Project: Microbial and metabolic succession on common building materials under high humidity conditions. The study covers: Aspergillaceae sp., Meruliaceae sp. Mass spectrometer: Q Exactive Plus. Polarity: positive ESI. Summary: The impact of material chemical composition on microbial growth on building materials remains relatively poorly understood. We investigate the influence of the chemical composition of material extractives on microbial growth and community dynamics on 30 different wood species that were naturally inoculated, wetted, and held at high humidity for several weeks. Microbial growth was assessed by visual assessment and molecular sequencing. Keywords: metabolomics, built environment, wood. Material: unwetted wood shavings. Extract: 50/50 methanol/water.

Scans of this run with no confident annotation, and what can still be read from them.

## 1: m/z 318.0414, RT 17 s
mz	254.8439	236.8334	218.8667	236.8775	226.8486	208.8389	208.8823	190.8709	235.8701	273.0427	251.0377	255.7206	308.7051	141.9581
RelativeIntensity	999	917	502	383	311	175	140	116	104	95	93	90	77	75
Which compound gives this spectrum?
Reads as inorganic or metal-containing ion.

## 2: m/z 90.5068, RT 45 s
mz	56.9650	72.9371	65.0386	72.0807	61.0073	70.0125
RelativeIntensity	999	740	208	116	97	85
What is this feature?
Unassigned.

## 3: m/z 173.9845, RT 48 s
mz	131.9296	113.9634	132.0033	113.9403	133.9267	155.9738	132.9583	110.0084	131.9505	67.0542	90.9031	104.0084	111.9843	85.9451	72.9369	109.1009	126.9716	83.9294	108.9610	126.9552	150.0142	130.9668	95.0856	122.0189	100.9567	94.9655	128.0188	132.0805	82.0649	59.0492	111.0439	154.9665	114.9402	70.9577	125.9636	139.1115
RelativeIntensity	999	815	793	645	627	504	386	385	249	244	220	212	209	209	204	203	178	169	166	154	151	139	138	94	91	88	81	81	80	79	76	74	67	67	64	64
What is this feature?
Reads as inorganic or metal-containing ion.

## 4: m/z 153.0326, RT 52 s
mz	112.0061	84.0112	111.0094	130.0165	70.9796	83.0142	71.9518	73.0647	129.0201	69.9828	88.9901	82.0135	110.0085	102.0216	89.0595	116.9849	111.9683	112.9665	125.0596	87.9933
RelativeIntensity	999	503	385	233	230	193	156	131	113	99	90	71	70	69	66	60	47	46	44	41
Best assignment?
Small ions: 89.0595 C4H9O2+, 73.0647 C4H9O+.

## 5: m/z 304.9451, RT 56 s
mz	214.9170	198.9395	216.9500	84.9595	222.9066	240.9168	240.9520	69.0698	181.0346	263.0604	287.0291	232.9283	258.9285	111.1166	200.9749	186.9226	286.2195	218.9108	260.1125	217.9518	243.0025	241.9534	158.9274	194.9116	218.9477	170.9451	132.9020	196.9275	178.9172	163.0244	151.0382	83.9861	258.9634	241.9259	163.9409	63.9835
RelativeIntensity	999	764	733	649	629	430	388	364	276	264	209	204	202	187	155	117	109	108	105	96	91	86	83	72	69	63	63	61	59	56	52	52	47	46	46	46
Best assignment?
Reads as inorganic or metal-containing ion.

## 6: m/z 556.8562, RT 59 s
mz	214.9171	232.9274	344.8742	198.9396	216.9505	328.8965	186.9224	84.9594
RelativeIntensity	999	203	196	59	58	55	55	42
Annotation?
Reads as inorganic or metal-containing ion.

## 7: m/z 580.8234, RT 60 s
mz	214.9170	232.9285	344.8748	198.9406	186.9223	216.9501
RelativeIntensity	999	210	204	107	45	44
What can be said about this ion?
Reads as inorganic or metal-containing ion.

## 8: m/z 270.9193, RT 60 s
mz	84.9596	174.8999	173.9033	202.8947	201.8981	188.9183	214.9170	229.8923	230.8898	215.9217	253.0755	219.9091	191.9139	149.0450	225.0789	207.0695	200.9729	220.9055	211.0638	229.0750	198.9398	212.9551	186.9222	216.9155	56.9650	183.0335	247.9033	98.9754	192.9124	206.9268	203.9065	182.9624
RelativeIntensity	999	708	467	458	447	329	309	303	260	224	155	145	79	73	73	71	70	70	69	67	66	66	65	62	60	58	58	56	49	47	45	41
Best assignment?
Reads as inorganic or metal-containing ion.
